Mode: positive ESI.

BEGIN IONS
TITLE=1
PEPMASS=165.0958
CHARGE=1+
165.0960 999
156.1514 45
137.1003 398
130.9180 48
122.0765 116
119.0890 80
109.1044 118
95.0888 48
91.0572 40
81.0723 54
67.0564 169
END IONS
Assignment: Neutral losses: CO to 137.1003, CH2O2 to 119.0890. RT 8.1 min.

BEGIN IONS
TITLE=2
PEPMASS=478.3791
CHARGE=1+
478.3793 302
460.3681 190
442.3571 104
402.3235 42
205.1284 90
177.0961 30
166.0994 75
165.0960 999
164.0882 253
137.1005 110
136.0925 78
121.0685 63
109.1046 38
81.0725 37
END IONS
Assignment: Neutral losses: H2O to 460.3681, 2 H2O to 442.3571. RT 8.2 min.

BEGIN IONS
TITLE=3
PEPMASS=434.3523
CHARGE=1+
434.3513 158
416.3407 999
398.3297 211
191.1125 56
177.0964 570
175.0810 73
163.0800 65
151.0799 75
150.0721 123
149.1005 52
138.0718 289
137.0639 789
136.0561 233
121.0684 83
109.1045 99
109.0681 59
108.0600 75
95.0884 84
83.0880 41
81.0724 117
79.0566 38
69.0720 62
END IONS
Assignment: Neutral losses: H2O to 416.3407, 2 H2O to 398.3297. RT 8.2 min.

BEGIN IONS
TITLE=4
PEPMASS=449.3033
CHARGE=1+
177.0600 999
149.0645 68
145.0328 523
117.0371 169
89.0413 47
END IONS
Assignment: Tentative composition C23H46O6P+. This ion alone may not settle the call. Much of the strong signal is not assigned to this ion. RT 8.2 min.

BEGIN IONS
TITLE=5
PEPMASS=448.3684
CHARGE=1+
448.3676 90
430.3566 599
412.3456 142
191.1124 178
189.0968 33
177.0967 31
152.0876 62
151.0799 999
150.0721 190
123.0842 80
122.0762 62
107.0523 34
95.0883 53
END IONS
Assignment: Neutral losses: H2O to 430.3566, 2 H2O to 412.3456. RT 8.5 min.

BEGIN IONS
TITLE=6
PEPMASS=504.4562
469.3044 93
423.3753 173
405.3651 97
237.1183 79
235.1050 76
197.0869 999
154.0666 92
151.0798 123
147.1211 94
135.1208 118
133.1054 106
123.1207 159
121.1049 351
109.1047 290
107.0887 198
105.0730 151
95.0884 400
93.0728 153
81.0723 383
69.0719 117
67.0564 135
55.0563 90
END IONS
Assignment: Tentative composition C36H58N+. Much of the strong signal is not assigned to this ion. RT 8.5 min.

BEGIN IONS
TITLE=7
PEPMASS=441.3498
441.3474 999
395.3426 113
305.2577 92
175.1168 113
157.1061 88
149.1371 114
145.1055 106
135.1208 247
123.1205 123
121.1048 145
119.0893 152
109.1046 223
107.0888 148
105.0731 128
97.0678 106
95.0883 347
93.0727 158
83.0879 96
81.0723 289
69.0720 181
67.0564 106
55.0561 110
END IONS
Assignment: Neutral losses: CH2O2 to 395.3426. RT 8.6 min.

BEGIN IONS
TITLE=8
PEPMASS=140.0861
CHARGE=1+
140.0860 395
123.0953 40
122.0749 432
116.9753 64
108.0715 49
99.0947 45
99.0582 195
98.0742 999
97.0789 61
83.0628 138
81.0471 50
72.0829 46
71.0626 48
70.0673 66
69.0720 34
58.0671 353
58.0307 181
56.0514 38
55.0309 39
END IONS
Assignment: Neutral losses: H2O to 122.0749, C2H2O to 98.0742. RT 8.9 min.

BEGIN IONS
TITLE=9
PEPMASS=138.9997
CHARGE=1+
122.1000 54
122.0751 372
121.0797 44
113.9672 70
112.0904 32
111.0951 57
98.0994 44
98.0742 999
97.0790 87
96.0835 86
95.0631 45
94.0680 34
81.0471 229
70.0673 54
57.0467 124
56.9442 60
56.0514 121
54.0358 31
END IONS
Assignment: Reads as inorganic or metal-containing ion. A better scan would help confirm this. Confidence 0.78. RT 9.0 min.

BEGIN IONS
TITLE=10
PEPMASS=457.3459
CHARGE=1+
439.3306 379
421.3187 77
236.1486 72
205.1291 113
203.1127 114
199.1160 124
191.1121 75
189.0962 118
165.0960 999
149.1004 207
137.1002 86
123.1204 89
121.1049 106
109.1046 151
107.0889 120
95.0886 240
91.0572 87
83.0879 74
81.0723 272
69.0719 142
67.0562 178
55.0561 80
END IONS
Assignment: Tentative composition C25H49N2O3S+. This ion alone may not settle the call. RT 9.1 min.

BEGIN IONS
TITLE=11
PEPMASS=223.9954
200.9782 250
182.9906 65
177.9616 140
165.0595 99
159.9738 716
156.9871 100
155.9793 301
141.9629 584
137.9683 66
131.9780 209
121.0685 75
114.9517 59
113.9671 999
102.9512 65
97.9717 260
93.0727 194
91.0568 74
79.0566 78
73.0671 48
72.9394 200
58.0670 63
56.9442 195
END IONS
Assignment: Reads as inorganic or metal-containing ion. Confidence 0.80. RT 9.1 min.

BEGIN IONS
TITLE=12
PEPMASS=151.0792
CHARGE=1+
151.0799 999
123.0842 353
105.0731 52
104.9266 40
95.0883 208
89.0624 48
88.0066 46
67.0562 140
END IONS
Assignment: Neutral losses: CO to 123.0842, CH2O2 to 105.0731. RT 9.2 min.

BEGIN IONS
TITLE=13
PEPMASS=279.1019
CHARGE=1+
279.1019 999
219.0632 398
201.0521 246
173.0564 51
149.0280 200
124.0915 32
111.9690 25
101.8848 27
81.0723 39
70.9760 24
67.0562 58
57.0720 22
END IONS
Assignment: Tentative composition C10H19N2O5S+. The call may need more than this one scan. RT 9.2 min.

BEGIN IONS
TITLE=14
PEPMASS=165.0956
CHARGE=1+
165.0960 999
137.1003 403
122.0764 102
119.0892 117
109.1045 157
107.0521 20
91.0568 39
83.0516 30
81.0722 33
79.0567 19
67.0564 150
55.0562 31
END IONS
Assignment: Neutral losses: CO to 137.1003, CH2O2 to 119.0892. RT 9.4 min.

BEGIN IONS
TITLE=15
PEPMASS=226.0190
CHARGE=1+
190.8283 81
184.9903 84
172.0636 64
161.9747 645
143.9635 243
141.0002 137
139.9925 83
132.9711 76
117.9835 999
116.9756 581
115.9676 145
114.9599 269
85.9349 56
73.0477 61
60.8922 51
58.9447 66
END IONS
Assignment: Reads as inorganic or metal-containing ion. Confidence 0.80. RT 9.4 min.

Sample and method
Organism: Mus musculus
Acquired on: Q Exactive
Study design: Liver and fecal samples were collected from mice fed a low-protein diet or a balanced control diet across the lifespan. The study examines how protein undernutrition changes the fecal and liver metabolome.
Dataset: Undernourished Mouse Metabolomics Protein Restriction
